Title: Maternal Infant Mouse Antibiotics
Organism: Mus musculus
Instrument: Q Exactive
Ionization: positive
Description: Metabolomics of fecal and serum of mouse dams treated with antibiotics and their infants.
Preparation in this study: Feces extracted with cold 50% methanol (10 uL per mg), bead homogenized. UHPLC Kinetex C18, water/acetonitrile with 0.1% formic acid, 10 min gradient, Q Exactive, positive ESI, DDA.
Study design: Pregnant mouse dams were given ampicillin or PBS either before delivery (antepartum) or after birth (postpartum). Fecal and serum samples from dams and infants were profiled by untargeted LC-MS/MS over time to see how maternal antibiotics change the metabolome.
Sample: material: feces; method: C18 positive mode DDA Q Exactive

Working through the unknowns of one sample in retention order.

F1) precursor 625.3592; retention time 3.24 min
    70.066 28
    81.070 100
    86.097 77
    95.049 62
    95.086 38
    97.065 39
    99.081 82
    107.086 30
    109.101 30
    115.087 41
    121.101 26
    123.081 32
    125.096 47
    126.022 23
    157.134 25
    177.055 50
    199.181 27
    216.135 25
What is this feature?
Best ion formula, uncertain: C34H49N4O7+. This spectrum alone may not be enough to confirm it. (p = 0.62).
Fragment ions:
70.066 = C4H8N+
81.070 = C6H9+
86.097 = C5H12N+
95.049 = C6H7O+
95.086 = C7H11+
97.065 = C6H9O+
99.081 = C6H11O+
107.086 = C8H11+
109.101 = C8H13+
115.087 = C5H11N2O+
121.101 = C9H13+
123.081 = C8H11O+
125.096 = C8H13O+
157.134 = C8H17N2O+
177.055 = C10H9O3+
199.181 = C11H23N2O+
216.135 = C9H18N3O3+

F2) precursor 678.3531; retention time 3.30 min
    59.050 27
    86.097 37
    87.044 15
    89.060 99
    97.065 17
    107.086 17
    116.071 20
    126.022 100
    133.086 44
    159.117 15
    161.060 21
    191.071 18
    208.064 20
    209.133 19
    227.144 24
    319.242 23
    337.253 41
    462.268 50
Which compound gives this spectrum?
Best ion formula, uncertain: C32H56NO12S+. (p = 0.58).
Fragment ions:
59.050 = C3H7O+
86.097 = C5H12N+
87.044 = C4H7O2+
89.060 = C4H9O2+
97.065 = C6H9O+
107.086 = C8H11+
116.071 = C5H10NO2+
126.022 = C2H8NO3S+
133.086 = C6H13O3+
159.117 = C12H15+
161.060 = C10H9O2+
191.071 = C11H11O3+
208.064 = C7H14NO4S+
209.133 = C16H17+
227.144 = C16H19O+
319.242 = C24H31+
337.253 = C24H33O+
Structure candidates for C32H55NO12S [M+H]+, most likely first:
CC(CCC(=O)NCCS(=O)(=O)O)C1CCC2C3C(O)CC4CC(OC5OC(CO)C(O)C(O)C5O)CCC4(C)C3CC(O)C12C: 0.14
not listed: 0.86

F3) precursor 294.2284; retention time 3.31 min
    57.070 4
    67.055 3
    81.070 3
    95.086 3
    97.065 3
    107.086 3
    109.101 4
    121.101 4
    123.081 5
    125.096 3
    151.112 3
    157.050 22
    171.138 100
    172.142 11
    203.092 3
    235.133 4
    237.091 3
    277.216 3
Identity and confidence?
Likely formula C14H28O5 ([M+NH4]+, ion C14H32NO5+). Some main peaks are unassigned, so the spectrum may be mixed.

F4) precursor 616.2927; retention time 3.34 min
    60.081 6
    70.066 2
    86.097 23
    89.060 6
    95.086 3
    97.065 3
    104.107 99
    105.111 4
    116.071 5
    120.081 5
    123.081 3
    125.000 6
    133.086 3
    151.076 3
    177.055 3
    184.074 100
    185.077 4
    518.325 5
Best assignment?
By mass alone: 120.081 C8H10N+, 116.071 C5H10NO2+, 104.107 C5H14NO+, 89.060 C4H9O2+, 86.097 C5H12N+, 60.081 C3H10N+. Often a marker: 104.107 (choline); isomers are possible.

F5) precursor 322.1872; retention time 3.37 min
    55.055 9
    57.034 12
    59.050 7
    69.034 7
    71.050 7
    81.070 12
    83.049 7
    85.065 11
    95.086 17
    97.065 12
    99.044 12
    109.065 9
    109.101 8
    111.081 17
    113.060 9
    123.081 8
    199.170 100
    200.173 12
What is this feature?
Likely formula C14H24O7 ([M+NH4]+, ion C14H28NO7+). (p = 0.76).
Fragment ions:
55.055 = C4H7+
57.034 = C3H5O+
59.050 = C3H7O+
69.034 = C4H5O+
71.050 = C4H7O+
81.070 = C6H9+
83.049 = C5H7O+
85.065 = C5H9O+
95.086 = C7H11+
97.065 = C6H9O+
99.044 = C5H7O2+
109.065 = C7H9O+
109.101 = C8H13+
111.081 = C7H11O+
113.060 = C6H9O2+
123.081 = C8H11O+ loss of C6H17NO6
199.170 = C12H23O2+ loss of C2H5NO5

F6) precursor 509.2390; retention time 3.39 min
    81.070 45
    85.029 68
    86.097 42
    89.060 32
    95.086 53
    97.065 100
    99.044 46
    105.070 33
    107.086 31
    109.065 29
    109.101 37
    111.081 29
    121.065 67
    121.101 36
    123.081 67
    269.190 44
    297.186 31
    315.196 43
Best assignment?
By mass alone: 123.081 C8H11O+, 121.101 C9H13+, 121.065 C8H9O+, 111.081 C7H11O+, 109.101 C8H13+, 109.065 C7H9O+, 107.086 C8H11+, 105.070 C8H9+, 99.044 C5H7O2+, 97.065 C6H9O+, 95.086 C7H11+, 89.060 C4H9O2+, 86.097 C5H12N+, 85.029 C4H5O2+, 81.070 C6H9+. Often a marker: 89.060 (polyethylene glycol unit), 86.097 (leucine or isoleucine immonium); isomers are possible.

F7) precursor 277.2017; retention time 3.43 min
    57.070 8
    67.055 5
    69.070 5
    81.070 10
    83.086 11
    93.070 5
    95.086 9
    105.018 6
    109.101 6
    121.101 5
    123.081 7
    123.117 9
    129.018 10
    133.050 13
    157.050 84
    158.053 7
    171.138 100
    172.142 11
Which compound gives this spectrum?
Best ion formula, uncertain: C14H29O5+. This ion alone may not settle the call. (p = 0.87).
Fragment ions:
57.070 = C4H9+
67.055 = C5H7+
69.070 = C5H9+
81.070 = C6H9+ loss of C8H20O5
83.086 = C6H11+ loss of C8H18O5
93.070 = C7H9+ loss of C7H20O5
95.086 = C7H11+ loss of C7H18O5
105.018 = C3H5O4+ loss of C11H24O
109.101 = C8H13+ loss of C6H16O5
121.101 = C9H13+ loss of C5H16O5
123.081 = C8H11O+ loss of C6H18O4
123.117 = C9H15+ loss of C5H14O5
133.050 = C5H9O4+ loss of C9H20O
171.138 = C10H19O2+ loss of C4H10O3

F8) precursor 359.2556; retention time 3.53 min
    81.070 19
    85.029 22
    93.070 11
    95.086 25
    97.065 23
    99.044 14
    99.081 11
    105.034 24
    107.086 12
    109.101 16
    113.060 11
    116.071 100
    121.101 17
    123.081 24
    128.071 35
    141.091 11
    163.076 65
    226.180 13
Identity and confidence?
Ranked ion formulas (unconfirmed): C18H35N2O5+ (100% of fragment height). By mass alone: 141.091 C8H13O2+, 128.071 C6H10NO2+, 123.081 C8H11O+, 121.101 C9H13+, 116.071 C5H10NO2+, 113.060 C6H9O2+, 109.101 C8H13+, 107.086 C8H11+, 99.081 C6H11O+, 99.044 C5H7O2+, 97.065 C6H9O+, 95.086 C7H11+, 93.070 C7H9+, 85.029 C4H5O2+, 81.070 C6H9+.

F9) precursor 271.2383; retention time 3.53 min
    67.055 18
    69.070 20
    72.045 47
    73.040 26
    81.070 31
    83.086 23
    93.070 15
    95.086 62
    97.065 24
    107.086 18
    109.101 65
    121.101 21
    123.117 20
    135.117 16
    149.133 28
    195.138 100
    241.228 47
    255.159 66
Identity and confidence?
Neutral losses: CH2O to 241.228. By mass alone: 149.133 C11H17+, 135.117 C10H15+, 123.117 C9H15+, 121.101 C9H13+, 109.101 C8H13+, 107.086 C8H11+, 97.065 C6H9O+, 95.086 C7H11+, 93.070 C7H9+, 83.086 C6H11+, 81.070 C6H9+, 73.040 C2H5N2O+, 72.045 C3H6NO+, 69.070 C5H9+, 67.055 C5H7+.

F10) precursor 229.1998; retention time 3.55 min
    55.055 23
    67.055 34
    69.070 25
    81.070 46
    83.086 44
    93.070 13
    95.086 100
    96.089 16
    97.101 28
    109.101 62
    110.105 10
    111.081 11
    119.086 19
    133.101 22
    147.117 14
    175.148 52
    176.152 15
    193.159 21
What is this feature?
Composition C13H26NO2+; not identified further. Likely class: Fatty Acyls. What was isolated is the M+1 isotope of that ion. (p = 0.98)

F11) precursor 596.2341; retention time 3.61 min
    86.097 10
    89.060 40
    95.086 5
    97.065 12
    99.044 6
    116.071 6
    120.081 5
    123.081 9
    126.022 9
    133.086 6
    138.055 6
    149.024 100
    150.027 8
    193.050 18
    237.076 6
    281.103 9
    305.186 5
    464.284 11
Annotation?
By mass alone: 138.055 C7H8NO2+, 133.086 C6H13O3+, 123.081 C8H11O+, 116.071 C5H10NO2+, 99.044 C5H7O2+, 97.065 C6H9O+, 95.086 C7H11+, 89.060 C4H9O2+, 86.097 C5H12N+. Often a marker: 89.060 (polyethylene glycol unit); isomers are possible.

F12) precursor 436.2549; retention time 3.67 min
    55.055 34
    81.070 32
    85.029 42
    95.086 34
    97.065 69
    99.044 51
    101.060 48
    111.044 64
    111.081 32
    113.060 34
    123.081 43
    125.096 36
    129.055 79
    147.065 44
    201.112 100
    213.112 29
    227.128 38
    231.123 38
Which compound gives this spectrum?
Likely formula C20H34O9 ([M+NH4]+, ion C20H38NO9+). A better scan would help confirm this. (p = 0.83).
Fragment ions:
55.055 = C4H7+
81.070 = C6H9+
85.029 = C4H5O2+
95.086 = C7H11+
97.065 = C6H9O+
99.044 = C5H7O2+
101.060 = C5H9O2+
111.044 = C6H7O2+
111.081 = C7H11O+
113.060 = C6H9O2+
123.081 = C8H11O+
125.096 = C8H13O+
129.055 = C6H9O3+
147.065 = C6H11O4+
201.112 = C10H17O4+
213.112 = C11H17O4+
227.128 = C12H19O4+
231.123 = C11H19O5+

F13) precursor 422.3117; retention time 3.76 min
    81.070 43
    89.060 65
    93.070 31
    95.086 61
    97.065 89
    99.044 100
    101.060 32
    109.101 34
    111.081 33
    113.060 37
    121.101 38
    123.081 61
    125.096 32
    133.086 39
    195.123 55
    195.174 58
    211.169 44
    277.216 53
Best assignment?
Best ion formula, uncertain: C21H44NO7+. (p = 0.57).
Fragment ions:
81.070 = C6H9+
89.060 = C4H9O2+
93.070 = C7H9+
95.086 = C7H11+
97.065 = C6H9O+
99.044 = C5H7O2+
101.060 = C5H9O2+
109.101 = C8H13+
111.081 = C7H11O+
113.060 = C6H9O2+
121.101 = C9H13+
123.081 = C8H11O+
125.096 = C8H13O+
133.086 = C6H13O3+
195.123 = C8H19O5+
195.174 = C13H23O+
211.169 = C13H23O2+
277.216 = C18H29O2+ loss of C3H15NO5

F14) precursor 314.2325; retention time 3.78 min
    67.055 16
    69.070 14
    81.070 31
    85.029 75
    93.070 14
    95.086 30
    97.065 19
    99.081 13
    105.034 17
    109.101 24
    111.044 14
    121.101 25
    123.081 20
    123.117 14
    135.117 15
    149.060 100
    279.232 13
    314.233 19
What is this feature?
Best ion formula, uncertain: C17H32NO4+. (p = 0.59).
Fragment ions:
67.055 = C5H7+
69.070 = C5H9+
81.070 = C6H9+
85.029 = C4H5O2+
93.070 = C7H9+
95.086 = C7H11+
97.065 = C6H9O+
99.081 = C6H11O+
105.034 = C7H5O+
109.101 = C8H13+
111.044 = C6H7O2+
121.101 = C9H13+ loss of C8H19NO4
123.081 = C8H11O+ loss of C9H21NO3
123.117 = C9H15+ loss of C8H17NO4
135.117 = C10H15+ loss of C7H17NO4
149.060 = C9H9O2+ loss of C8H23NO2
314.233 = C17H32NO4+ (precursor)

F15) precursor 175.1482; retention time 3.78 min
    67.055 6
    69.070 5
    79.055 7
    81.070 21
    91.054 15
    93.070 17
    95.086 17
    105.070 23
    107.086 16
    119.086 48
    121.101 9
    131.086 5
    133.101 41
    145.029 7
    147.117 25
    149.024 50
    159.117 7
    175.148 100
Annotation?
Composition C13H19+; not identified further. May be an in-source fragment. (p = 0.96).
Fragment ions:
67.055 = C5H7+ loss of C8H12
69.070 = C5H9+ loss of C8H10
79.055 = C6H7+ loss of C7H12
81.070 = C6H9+ loss of C7H10
91.054 = C7H7+ loss of C6H12
93.070 = C7H9+ loss of C6H10
95.086 = C7H11+ loss of C6H8
105.070 = C8H9+ loss of C5H10
107.086 = C8H11+ loss of C5H8
119.086 = C9H11+ loss of C4H8
121.101 = C9H13+ loss of C4H6
131.086 = C10H11+ loss of C3H8
133.101 = C10H13+ loss of C3H6
147.117 = C11H15+ loss of C2H4
159.117 = C12H15+ loss of CH4
175.148 = C13H19+ (precursor)
